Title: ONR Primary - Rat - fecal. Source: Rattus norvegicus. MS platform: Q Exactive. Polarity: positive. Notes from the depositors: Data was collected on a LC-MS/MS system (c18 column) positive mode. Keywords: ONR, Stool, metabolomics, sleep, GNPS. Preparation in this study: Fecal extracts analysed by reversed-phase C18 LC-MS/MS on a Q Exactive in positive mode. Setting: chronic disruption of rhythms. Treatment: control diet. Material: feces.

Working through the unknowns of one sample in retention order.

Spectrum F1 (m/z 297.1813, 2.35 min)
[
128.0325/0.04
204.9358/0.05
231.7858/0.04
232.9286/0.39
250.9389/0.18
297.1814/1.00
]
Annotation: Reads as inorganic or metal-containing ion. A better scan would help confirm this.

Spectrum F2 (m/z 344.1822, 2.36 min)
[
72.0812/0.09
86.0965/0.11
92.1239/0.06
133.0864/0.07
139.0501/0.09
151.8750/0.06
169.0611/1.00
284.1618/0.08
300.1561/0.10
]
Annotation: By mass alone: 169.0611 C7H9N2O3+, 139.0501 C6H7N2O2+, 133.0864 C6H13O3+, 86.0965 C5H12N+, 72.0812 C4H10N+. Formula: undetermined. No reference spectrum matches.

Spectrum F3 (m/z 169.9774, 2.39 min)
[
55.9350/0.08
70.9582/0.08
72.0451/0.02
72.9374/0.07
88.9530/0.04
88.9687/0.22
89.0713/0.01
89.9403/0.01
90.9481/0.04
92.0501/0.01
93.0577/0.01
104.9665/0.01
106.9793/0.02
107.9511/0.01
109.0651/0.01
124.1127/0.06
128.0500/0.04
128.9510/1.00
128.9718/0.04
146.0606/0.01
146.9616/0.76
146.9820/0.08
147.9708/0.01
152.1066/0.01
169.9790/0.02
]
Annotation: Reads as inorganic or metal-containing ion.

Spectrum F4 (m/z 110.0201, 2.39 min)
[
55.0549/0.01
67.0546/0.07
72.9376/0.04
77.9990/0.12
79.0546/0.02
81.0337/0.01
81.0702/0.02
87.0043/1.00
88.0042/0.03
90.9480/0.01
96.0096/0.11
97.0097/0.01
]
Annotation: Likely magnesium adduct ion: MgC2H4N3O+. A better scan would help confirm this.

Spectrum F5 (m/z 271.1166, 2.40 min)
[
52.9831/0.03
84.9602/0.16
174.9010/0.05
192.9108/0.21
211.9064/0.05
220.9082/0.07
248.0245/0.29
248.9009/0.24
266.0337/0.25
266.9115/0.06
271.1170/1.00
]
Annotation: Reads as inorganic or metal-containing ion. A better scan would help confirm this.

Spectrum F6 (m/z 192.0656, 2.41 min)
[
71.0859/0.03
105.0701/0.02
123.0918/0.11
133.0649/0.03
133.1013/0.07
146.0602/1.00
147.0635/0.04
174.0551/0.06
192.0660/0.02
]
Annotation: [M+H]+ of C10H9NO3; best candidate, uncertain: 5-hydroxyindole-3-acetic acid, O=C(O)Cc1c[nH]c2ccc(O)cc12. Likely class: Indoles and derivatives.
Ranked candidates for C10H9NO3 [M+H]+: 0.56 5-hydroxyindole-3-acetic acid, O=C(O)Cc1c[nH]c2ccc(O)cc12; 0.07 (2-oxo-2,3-dihydro-1H-indol-3-yl)acetic acid, O=C(O)CC1C(O)=Nc2ccccc21; 0.37 something else
Fragment ions: 146.0602: C9H8NO+ (CH2O2 lost); 174.0551: C10H8NO2+ (H2O lost); 192.0660: C10H10NO3+ precursor

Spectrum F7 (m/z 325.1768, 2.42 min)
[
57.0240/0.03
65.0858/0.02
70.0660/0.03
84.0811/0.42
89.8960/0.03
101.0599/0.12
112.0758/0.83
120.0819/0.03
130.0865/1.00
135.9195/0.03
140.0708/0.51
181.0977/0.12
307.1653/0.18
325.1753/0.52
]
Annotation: Ion formula probably C16H25N2O5+.
Fragment ions: 84.0811: C5H10N+; 101.0599: C5H9O2+; 112.0758: C6H10NO+; 130.0865: C6H12NO2+; 140.0708: C7H10NO2+; 181.0977: C9H13N2O2+; 307.1653: C16H23N2O4+ (H2O lost); 325.1753: C16H25N2O5+ precursor

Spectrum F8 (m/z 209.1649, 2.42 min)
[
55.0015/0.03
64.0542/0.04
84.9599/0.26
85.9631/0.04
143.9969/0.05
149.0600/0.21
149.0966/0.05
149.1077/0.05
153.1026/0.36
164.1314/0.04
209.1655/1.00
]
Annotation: Ion formula probably C12H21N2O+. A better scan would help confirm this.

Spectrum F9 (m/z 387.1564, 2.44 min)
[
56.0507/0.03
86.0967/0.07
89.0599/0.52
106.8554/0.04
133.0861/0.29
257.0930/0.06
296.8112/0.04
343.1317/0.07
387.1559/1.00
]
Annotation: By mass alone: 133.0861 C6H13O3+, 89.0599 C4H9O2+, 86.0967 C5H12N+. Commonly read as 133.0861 (polyethylene glycol unit), 89.0599 (polyethylene glycol unit), though other structures fit. Formula: undetermined. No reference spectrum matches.

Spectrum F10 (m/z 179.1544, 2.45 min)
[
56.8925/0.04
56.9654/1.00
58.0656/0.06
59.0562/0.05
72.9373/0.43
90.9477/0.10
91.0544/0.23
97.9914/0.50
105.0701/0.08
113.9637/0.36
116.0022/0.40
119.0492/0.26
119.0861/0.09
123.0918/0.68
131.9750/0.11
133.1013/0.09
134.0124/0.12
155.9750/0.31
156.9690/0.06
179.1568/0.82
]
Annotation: Precursor loses C4H8 to 123.0918. By mass alone: 133.1013 C10H13+, 123.0918 C7H11N2+, 119.0861 C9H11+, 105.0701 C8H9+, 91.0544 C7H7+, 58.0656 C3H8N+. Commonly read as 91.0544 (benzyl or tropylium), though other structures fit. Formula: undetermined. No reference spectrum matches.

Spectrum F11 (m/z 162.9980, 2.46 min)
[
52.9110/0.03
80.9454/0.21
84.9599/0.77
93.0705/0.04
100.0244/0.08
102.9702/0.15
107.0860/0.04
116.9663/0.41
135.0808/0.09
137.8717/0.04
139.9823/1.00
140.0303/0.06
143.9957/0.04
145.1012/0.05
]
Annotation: Reads as inorganic or metal-containing ion.

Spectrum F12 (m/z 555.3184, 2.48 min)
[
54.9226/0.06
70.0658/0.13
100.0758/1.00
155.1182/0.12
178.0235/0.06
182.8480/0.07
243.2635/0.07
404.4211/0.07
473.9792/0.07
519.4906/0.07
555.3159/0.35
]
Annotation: Ion formula probably C30H43N4O6+. A better scan would help confirm this.
Fragment ions: 70.0658: C4H8N+; 100.0758: C5H10NO+; 155.1182: C8H15N2O+; 555.3159: C30H43N4O6+ precursor

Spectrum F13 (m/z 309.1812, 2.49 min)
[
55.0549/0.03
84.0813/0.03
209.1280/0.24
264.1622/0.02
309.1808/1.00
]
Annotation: Ion formula probably C16H25N2O4+. A better scan would help confirm this.
Fragment ions: 55.0549: C4H7+; 84.0813: C5H10N+; 209.1280: C11H17N2O2+; 309.1808: C16H25N2O4+ precursor

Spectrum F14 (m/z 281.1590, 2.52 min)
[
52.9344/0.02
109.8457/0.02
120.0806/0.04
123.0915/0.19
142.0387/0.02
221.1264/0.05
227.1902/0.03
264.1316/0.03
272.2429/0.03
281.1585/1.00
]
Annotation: By mass alone: 123.0915 C7H11N2+, 120.0806 C8H10N+. Commonly read as 120.0806 (phenylalanine immonium), though other structures fit. Formula: undetermined. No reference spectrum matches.

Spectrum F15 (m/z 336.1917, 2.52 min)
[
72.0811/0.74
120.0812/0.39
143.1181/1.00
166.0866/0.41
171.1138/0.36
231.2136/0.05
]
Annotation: [M+H]+ of C17H25N3O4; a weak lead is Ala-Val-Phe, CC(N)C(=O)NC(C(=O)NC(Cc1ccccc1)C(=O)O)C(C)C or something close to it.
Ranked candidates for C17H25N3O4 [M+H]+: 0.25 Ala-Val-Phe, CC(N)C(=O)NC(C(=O)NC(Cc1ccccc1)C(=O)O)C(C)C; 0.07 Val-Ala-Phe, CC(NC(=O)C(N)C(C)C)C(=O)NC(Cc1ccccc1)C(=O)O; 0.68 something else
Fragment ions: 72.0811: C4H10N+; 120.0812: C8H10N+; 143.1181: C7H15N2O+; 166.0866: C9H12NO2+; 171.1138: C8H15N2O2+

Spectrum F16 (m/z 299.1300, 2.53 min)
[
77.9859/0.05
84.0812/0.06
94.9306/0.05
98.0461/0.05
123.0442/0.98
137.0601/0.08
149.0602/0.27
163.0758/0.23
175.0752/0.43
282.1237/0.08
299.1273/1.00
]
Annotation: By mass alone: 123.0442 C7H7O2+, 84.0812 C5H10N+. Formula: undetermined. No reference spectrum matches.
